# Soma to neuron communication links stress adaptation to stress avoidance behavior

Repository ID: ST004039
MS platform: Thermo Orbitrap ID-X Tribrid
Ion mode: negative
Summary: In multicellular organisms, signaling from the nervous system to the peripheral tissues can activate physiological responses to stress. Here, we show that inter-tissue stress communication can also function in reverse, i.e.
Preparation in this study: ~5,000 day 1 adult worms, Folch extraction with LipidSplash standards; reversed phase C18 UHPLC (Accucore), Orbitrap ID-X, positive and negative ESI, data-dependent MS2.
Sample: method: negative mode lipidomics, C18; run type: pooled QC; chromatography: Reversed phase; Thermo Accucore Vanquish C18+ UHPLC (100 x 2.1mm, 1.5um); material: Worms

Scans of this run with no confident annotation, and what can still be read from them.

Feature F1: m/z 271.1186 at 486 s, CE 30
271.1193 100 C13H19O6- precursor
87.0088 45 C3H3O3- (C10H16O3 lost)
59.0138 43 C2H3O2-
213.1505 37
183.1029 33 C10H15O3- (C3H4O3 lost)
57.0348 29 C3H5O-
105.0491 26
Assignment: Tentative composition C13H19O6-. Confidence 0.62.

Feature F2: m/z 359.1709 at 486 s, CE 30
59.0139 100 C2H3O2-
113.0609 15 C6H9O2-
299.1453 11
215.9587 11
210.1910 10
Assignment: Tentative composition C17H27O8-. Confidence 0.89.

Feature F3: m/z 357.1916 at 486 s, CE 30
59.0138 100 C2H3O2-
87.0089 63 C3H3O3-
357.1902 49 C18H29O7- precursor
278.9557 32
101.9400 30
Assignment: Tentative composition C18H29O7-. Confidence 0.90. The spectrum may be mixed.

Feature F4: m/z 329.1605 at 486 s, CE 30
59.0138 100 C2H3O2-
329.1610 51 C16H25O7- precursor
143.0723 19 C7H11O3- (C9H14O4 lost)
87.0086 18 C3H3O3-
167.0675 16
Assignment: Composition C16H25O7-; not identified further. This scan alone may not settle the call. Confidence 0.94.

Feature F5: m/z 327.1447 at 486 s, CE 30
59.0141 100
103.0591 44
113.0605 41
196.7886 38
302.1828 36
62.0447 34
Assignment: Tentative composition C16H23O7-. This scan alone may not settle the call. The spectrum may be mixed.

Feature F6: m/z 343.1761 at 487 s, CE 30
59.0138 100 C2H3O2-
134.0061 22
89.1198 20
Assignment: Tentative composition C17H27O7-. Confidence 0.72. The spectrum may be mixed.

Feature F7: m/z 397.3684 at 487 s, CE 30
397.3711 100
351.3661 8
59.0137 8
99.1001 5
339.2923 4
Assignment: Tentative composition C25H49O3-. The spectrum may be mixed.

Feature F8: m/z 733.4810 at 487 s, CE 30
301.2174 100 C20H29O2-
253.2168 73 C16H29O2-
257.2270 17 C19H29-
302.2214 16
277.2186 14
450.2669 10
471.1775 9
615.5553 9
124.9866 8
433.3150 8
275.9003 8
381.6982 7
Assignment: A weak lead: PA 39:6, C42H71O8P, [M-H]-. Confidence 0.53.

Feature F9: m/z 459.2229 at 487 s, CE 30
59.0140 100 C2H3O2-
58.0304 25
77.9481 24
160.9631 23
395.9356 23
Assignment: Tentative composition C22H35O10-. This scan alone may not settle the call. Confidence 0.87. The spectrum may be mixed.

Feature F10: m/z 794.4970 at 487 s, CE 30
301.2166 100 C20H29O2-
255.2331 63 C16H31O2-
257.2283 22 C19H29-
794.5024 13 C43H73NO10P- precursor
333.7793 7
280.1570 7
Assignment: Tentative composition C43H73NO10P-. Class: Glycerophospholipids. Confidence 0.83.

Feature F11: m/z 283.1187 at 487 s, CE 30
83.0504 100 C5H7O-
99.0451 70 C5H7O2- (C9H12O4 lost)
189.0175 40
233.0291 35
Assignment: Tentative composition C14H19O6-. Confidence 0.87. The spectrum may be mixed.

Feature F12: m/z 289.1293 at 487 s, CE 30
59.0138 100 C2H3O2-
60.0171 16
289.1296 14 C13H21O7- precursor
113.0605 13 C6H9O2- (C7H12O5 lost)
57.0345 12 C3H5O-
97.0663 7 C6H9O- (C7H12O6 lost)
Assignment: Tentative composition C13H21O7-. Confidence 0.82. The spectrum may be mixed.

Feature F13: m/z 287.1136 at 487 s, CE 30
59.0139 100 C2H3O2-
287.1141 17 C13H19O7- precursor
227.9740 16
203.9723 11
87.0090 7 C3H3O3-
73.0293 6 C3H5O2-
57.0346 6 C3H5O-
78.0766 6
99.0456 5 C5H7O2- (C8H12O5 lost)
Assignment: Tentative composition C13H19O7-. Confidence 0.56. The spectrum may be mixed.

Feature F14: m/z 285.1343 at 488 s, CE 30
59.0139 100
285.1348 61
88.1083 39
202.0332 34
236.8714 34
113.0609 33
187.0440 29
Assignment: Tentative composition C14H21O6-. This scan alone may not settle the call. The spectrum may be mixed.

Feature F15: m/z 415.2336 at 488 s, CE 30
59.0138 100 C2H3O2-
415.2322 21 C21H35O8- precursor
87.0088 20 C3H3O3-
178.9541 13
79.9085 13
Assignment: Tentative composition C21H35O8-. Confidence 0.64. The spectrum may be mixed.

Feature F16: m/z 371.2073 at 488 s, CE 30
59.0137 100 C2H3O2-
371.2074 35 C19H31O7- precursor
143.0725 26
139.0761 23 C8H11O2-
93.9074 22
259.7870 19
141.9064 18
315.0203 17
Assignment: Tentative composition C19H31O7-. Confidence 0.71. The spectrum may be mixed.

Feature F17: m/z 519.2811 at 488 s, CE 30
59.0140 100 C2H3O2-
497.0424 40
113.0612 35 C6H9O2-
117.9616 33
Assignment: Tentative composition C25H43O11-. Another ion of the same compound would help confirm this. Confidence 0.76. The spectrum may be mixed.

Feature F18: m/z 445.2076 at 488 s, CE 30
59.0139 100 C2H3O2-
174.1105 21
153.0921 20 C9H13O2-
350.9357 19
64.9307 17
Assignment: Tentative composition C21H33O10-. This scan alone may not settle the call. Confidence 0.77. The spectrum may be mixed.

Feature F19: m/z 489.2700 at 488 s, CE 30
59.0140 100 C2H3O2-
113.0608 53 C6H9O2-
87.0085 49 C3H3O3-
139.8487 41
69.0451 41
444.5427 39
Assignment: Tentative composition C24H41O10-. Another ion of the same compound would help confirm this. Confidence 0.86. The spectrum may be mixed.
